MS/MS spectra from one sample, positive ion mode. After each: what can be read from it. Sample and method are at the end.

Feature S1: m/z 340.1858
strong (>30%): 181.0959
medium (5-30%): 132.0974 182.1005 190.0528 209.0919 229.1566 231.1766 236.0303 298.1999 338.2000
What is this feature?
Best ion formula, uncertain: C16H26N3O5+. Eluted at 166 s.

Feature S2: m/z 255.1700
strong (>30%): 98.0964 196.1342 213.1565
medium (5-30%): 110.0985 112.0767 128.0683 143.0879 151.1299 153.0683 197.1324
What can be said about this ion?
Fragments with one fitting formula: 112.0767 C6H10NO+, 98.0964 C6H12N+. Formula: undetermined. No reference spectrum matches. Eluted at 169 s.

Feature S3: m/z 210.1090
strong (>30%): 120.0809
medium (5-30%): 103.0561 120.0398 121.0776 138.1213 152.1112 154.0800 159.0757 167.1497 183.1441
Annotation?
Formula: undetermined. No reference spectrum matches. Eluted at 173 s.

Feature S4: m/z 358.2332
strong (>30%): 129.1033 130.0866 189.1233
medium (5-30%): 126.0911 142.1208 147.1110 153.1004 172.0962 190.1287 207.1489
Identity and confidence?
Main product ions: 189.1233 C8H17N2O3+, 129.1033 C6H13N2O+. Ion C17H32N3O5+, likely [M+H]+ of C17H31N3O5; structure open. Eluted at 182 s.

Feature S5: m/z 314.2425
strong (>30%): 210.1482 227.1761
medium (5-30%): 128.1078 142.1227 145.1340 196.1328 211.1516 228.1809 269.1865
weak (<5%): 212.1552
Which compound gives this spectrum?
Mass differences fit C2H7N to 269.1865. Fragments with one fitting formula: 128.1078 C7H14NO+. Candidate ion formulas, none certain: C16H32N3O3+ 0.42. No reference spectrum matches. Eluted at 193 s.

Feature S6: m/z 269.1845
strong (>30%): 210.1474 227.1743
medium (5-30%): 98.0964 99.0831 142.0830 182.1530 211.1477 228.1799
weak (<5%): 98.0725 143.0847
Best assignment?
Mass differences fit C2H2O to 227.1743. Fragments with one fitting formula: 98.0964 C6H12N+. Candidate ion formulas, none certain: C14H25N2O3+ 0.21. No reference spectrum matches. Eluted at 193 s.

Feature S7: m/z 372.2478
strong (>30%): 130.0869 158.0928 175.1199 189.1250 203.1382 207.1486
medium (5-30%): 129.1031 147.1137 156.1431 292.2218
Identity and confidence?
Ion C18H34N3O5+, likely [M+H]+ of C18H33N3O5; structure open. This scan alone may not settle the call. Eluted at 197 s.

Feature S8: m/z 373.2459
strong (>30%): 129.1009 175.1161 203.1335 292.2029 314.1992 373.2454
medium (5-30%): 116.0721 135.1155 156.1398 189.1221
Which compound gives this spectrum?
Formula: undetermined. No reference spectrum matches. Eluted at 198 s.

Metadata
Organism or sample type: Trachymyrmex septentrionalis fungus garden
Acquired on: maXis
Method: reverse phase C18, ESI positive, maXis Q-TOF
Material: fungus garden
Latitude and longitude as deposited: 34.92 N, 79.35 W
Extract: dichloromethane-methanol 2:1
Data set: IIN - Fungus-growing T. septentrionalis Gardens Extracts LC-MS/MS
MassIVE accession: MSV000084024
